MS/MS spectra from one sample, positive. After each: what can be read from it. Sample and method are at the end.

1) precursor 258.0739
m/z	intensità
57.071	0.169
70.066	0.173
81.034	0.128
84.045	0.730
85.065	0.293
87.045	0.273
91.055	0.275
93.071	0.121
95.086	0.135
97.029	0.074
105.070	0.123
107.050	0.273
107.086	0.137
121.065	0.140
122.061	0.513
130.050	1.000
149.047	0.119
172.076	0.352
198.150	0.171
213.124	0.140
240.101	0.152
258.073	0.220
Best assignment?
Fragments with one fitting formula: 130.050 C5H8NO3+, 122.061 C7H8NO+, 121.065 C8H9O+, 107.086 C8H11+, 107.050 C7H7O+, 105.070 C8H9+, 97.029 C5H5O2+, 95.086 C7H11+, 93.071 C7H9+, 91.055 C7H7+, 87.045 C4H7O2+, 85.065 C5H9O+, 84.045 C4H6NO+, 81.034 C5H5O+, 70.066 C4H8N+. Ranked ion formulas (unconfirmed): C7H17NO7P+, score 0.36. Elutes at 8.2 min.

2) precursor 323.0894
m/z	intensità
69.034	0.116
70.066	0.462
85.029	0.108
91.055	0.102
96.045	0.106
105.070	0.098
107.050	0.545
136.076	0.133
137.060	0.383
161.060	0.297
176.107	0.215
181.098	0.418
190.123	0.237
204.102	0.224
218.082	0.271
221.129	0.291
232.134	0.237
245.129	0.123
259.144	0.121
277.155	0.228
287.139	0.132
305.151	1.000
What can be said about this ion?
Fragments with one fitting formula: 107.050 C7H7O+, 105.070 C8H9+, 96.045 C5H6NO+, 91.055 C7H7+, 85.029 C4H5O2+, 70.066 C4H8N+, 69.034 C4H5O+. Elutes at 8.3 min.

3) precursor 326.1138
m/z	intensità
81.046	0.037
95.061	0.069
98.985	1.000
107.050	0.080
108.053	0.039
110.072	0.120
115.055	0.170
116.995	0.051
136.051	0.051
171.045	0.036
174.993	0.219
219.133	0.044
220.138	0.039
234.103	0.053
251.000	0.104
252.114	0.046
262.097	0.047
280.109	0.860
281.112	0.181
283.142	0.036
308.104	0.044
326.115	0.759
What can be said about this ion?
Mass differences fit CH2O2 to 280.109. Fragments with one fitting formula: 115.055 C9H7+, 110.072 C5H8N3+, 107.050 C7H7O+, 95.061 C5H7N2+. Elutes at 8.3 min.

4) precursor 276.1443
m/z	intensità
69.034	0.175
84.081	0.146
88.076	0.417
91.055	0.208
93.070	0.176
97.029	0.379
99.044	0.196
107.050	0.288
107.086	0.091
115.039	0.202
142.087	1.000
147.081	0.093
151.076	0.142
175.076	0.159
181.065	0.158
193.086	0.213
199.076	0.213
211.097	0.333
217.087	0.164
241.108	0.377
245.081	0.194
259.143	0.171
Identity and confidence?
Ion formula probably C12H22NO6+. Elutes at 8.3 min.
Peak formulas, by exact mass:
- m/z 69.034 C4H5O+
- m/z 91.055 C7H7+
- m/z 93.070 C7H9+
- m/z 97.029 C5H5O2+
- m/z 99.044 C5H7O2+
- m/z 107.050 C7H7O+
- m/z 107.086 C8H11+
- m/z 115.039 C5H7O3+
- m/z 147.081 C10H11O+
- m/z 151.076 C9H11O2+
- m/z 175.076 C11H11O2+
- m/z 211.097 C11H15O4+ (loss of CH7NO2)
- m/z 241.108 C12H17O5+ (loss of H2O + NH3)

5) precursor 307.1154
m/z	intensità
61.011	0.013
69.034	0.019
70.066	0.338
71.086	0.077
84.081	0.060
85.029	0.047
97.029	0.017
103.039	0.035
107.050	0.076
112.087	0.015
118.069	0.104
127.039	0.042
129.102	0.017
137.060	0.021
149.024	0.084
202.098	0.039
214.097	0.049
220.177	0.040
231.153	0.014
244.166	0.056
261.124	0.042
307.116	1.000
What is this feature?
Fragments with one fitting formula: 129.102 C6H13N2O+, 127.039 C6H7O3+, 107.050 C7H7O+, 103.039 C4H7O3+, 85.029 C4H5O2+, 84.081 C5H10N+, 71.086 C5H11+, 70.066 C4H8N+, 69.034 C4H5O+. Elutes at 8.3 min.

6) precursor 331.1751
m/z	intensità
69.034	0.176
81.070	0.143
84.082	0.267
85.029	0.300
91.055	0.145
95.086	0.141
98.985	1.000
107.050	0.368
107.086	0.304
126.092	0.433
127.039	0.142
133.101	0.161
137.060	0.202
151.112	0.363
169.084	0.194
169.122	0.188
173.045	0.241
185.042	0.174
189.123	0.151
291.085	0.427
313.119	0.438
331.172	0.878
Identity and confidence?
Mass differences fit C6H10O5 to 169.122, C6H12O6 to 151.112. Fragments with one fitting formula: 151.112 C10H15O+, 126.092 C7H12NO+, 107.086 C8H11+, 107.050 C7H7O+, 95.086 C7H11+, 91.055 C7H7+, 85.029 C4H5O2+, 84.082 C5H10N+, 81.070 C6H9+, 69.034 C4H5O+. Elutes at 8.2 min.

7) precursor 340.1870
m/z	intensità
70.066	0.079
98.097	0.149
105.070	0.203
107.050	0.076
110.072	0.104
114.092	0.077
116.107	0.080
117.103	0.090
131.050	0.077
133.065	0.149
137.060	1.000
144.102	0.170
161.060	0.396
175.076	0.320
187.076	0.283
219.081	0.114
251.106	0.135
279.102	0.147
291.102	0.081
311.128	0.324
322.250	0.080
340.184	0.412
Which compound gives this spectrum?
Fragments with one fitting formula: 144.102 C7H14NO2+, 117.103 C5H13N2O+, 116.107 C6H14NO+, 114.092 C6H12NO+, 110.072 C5H8N3+, 107.050 C7H7O+, 105.070 C8H9+, 98.097 C6H12N+. Elutes at 8.2 min.

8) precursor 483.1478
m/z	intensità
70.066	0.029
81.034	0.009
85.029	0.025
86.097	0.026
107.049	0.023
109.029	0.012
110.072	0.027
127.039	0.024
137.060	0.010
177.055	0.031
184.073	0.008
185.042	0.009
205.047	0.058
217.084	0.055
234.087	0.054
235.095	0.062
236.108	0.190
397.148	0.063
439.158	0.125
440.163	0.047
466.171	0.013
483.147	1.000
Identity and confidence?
Mass differences fit CO2 to 439.158, C3H2O3 to 397.148. Fragments with one fitting formula: 127.039 C6H7O3+, 110.072 C5H8N3+, 109.029 C6H5O2+, 107.049 C7H7O+, 86.097 C5H12N+, 85.029 C4H5O2+, 70.066 C4H8N+. Elutes at 8.3 min.

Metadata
Source: Cyrtopodium glutiniferum
Instrument: Q Exactive Plus
Study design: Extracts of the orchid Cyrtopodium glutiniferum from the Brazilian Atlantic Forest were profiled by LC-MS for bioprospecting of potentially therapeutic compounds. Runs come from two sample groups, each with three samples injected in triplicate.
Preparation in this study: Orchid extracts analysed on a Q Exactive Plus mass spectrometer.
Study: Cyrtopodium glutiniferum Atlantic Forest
